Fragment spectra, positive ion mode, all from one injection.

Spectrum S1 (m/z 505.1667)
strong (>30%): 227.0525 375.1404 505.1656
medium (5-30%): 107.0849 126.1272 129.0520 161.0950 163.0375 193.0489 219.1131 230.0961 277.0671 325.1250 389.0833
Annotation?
Ion C23H30NaO11+, likely [M+Na]+ of C23H30O11; structure open. (p = 0.82). It comes off at 14.4 min.
Fragment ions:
  m/z 107.0849 C8H11+
  m/z 129.0520 C4H10NaO3+
  m/z 161.0950 C11H13O+
  m/z 193.0489 C10H9O4+
  m/z 227.0525 C8H12NaO6+
  m/z 277.0671 C12H14NaO6+
  m/z 325.1250 C14H22NaO7+
  m/z 375.1404 C18H24NaO7+
  m/z 389.0833 C17H18NaO9+
  m/z 505.1656 precursor

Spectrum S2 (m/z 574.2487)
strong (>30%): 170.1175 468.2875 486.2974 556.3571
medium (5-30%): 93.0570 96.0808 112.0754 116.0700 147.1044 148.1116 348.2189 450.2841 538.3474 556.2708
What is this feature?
Ion formula C26H40NO13+; adduct and structure open. This ion alone may not settle the call. It comes off at 11.9 min.

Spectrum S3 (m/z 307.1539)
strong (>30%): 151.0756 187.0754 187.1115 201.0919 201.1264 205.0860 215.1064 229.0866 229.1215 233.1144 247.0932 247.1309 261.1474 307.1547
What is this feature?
Ion formula C17H23O5+; adduct and structure open. (p = 1.00). It comes off at 10.6 min.
Fragment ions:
  m/z 151.0756 C9H11O2+
  m/z 187.0754 C12H11O2+
  m/z 187.1115 C13H15O+
  m/z 201.1264 C14H17O+
  m/z 205.0860 C12H13O3+
  m/z 215.1064 C14H15O2+
  m/z 229.0866 C14H13O3+
  m/z 229.1215 C15H17O2+
  m/z 261.1474 C16H21O3+
  m/z 307.1547 precursor

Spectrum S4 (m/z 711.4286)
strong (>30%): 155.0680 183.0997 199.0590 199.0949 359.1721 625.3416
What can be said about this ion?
Ion formula C36H64NaO12+; adduct and structure open. This ion alone may not settle the call. (p = 0.98). It comes off at 20.1 min.
Fragment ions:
  m/z 155.0680 C6H12NaO3+
  m/z 183.0997 C8H16NaO3+
  m/z 199.0590 C9H11O5+
  m/z 199.0949 C8H16NaO4+

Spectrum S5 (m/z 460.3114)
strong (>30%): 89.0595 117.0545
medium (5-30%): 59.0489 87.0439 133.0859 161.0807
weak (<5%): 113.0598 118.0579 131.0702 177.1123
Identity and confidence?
Ion C20H46NO10+, likely [M+NH4]+ of C20H42O10; structure open. Class: Organooxygen compounds. (p = 0.84). It comes off at 6.9 min.
Fragment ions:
  m/z 59.0489 C3H7O+
  m/z 87.0439 C4H7O2+
  m/z 89.0595 C4H9O2+
  m/z 117.0545 C5H9O3+
  m/z 131.0702 C6H11O3+
  m/z 133.0859 C6H13O3+
  m/z 161.0807 C7H13O4+

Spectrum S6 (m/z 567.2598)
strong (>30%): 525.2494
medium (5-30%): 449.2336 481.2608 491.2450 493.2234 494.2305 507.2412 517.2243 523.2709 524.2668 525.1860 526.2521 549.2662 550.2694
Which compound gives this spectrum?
Mass differences fit C2H2O to 525.2494, CO2 to 523.2709, C3H2O3 to 481.2608. It comes off at 20.8 min.

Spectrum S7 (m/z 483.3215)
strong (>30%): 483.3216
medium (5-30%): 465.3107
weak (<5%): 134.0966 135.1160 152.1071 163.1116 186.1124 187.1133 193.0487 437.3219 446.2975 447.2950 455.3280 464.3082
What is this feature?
Ion formula C29H43N2O4+; adduct and structure open. A better scan would help confirm this. (p = 0.98). It comes off at 10.6 min.
Fragment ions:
  m/z 134.0966 C9H12N+
  m/z 135.1160 C10H15+
  m/z 152.1071 C9H14NO+
  m/z 163.1116 C11H15O+
  m/z 186.1124 C9H16NO3+
  m/z 193.0487 C10H9O4+
  m/z 465.3107 C29H41N2O3+
  m/z 483.3216 precursor

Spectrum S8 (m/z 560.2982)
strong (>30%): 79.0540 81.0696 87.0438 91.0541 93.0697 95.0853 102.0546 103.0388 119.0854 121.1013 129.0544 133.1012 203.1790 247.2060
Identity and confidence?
Ion C27H47NO9P+, likely [M+H]+ of C27H46NO9P; structure open. Class: Glycerophospholipids. A better scan would help confirm this. (p = 0.89). It comes off at 19.3 min.
Fragment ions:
  m/z 79.0540 C6H7+
  m/z 81.0696 C6H9+
  m/z 87.0438 C4H7O2+
  m/z 91.0541 C7H7+
  m/z 93.0697 C7H9+
  m/z 95.0853 C7H11+
  m/z 102.0546 C4H8NO2+
  m/z 103.0388 C4H7O3+
  m/z 119.0854 C9H11+
  m/z 121.1013 C9H13+
  m/z 129.0544 C6H9O3+
  m/z 133.1012 C10H13+
  m/z 203.1790 C15H23+
  m/z 247.2060 C17H27O+

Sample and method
Source given for the study: environmental samples
Acquired on: Q Exactive
Preparation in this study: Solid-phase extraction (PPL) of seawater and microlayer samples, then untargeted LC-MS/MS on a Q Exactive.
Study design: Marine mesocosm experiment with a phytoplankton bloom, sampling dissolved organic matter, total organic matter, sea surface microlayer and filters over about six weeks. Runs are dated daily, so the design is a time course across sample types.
Setting: seaspray mesocosm
Material: total organic matter
Extract: solid-phase extraction (PPL)
Title: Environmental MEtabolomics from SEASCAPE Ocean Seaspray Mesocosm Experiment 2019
